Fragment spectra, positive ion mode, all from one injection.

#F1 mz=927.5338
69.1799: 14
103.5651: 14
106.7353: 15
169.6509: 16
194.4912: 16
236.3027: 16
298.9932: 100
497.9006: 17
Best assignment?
Best ion formula, uncertain: C47H85KO13P+. This ion alone may not settle the call.

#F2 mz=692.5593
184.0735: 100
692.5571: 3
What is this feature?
[M+H]+ of PC O-30:0, C38H78NO7P.

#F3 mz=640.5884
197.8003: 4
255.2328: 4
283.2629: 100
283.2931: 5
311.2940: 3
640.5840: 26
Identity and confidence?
Best ion formula, uncertain: C39H78NO5+.

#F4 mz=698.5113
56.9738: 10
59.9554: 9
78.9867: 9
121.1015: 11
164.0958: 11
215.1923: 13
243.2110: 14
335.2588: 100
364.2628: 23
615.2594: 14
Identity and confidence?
Best ion formula, uncertain: C39H73NO7P+. Class: Glycerophospholipids.

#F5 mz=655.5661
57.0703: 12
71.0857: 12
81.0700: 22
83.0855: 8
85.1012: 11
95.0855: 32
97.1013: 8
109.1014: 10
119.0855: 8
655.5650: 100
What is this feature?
Best ion formula, uncertain: C43H75O4+.

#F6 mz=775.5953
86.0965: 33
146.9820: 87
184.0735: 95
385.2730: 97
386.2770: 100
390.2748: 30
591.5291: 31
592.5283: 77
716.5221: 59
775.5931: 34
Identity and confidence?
Best ion formula, uncertain: C42H84N2O8P+. This ion alone may not settle the call.

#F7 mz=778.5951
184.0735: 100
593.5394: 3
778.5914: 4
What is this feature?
Likely the lipid PC 34:0;O (C42H85NO9P, [M]+).

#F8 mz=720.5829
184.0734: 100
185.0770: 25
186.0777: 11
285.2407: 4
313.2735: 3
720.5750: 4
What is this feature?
[M+H]+ of PC O-32:1, C40H80NO7P. The selected precursor is its M+2 isotope peak.

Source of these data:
Source: Homo sapiens
MS platform: Thermo Q Exactive Orbitrap
Study design: Lipidomics of prostate cancer 22Rv1 cells comparing control with two CRISPR knockouts of THEM6, a gene linked to treatment resistance and lipid homeostasis. Each cell line was extracted in three biological replicates with three technical injections each.
Material: prostate cancer cells
Strain: 22Rv1
Extract: butanol-methanol 1:1
Genotype: THEM6 knockout 2 (CRISPR)
This injection: condition: 22rv1_T6_KO2
Dataset: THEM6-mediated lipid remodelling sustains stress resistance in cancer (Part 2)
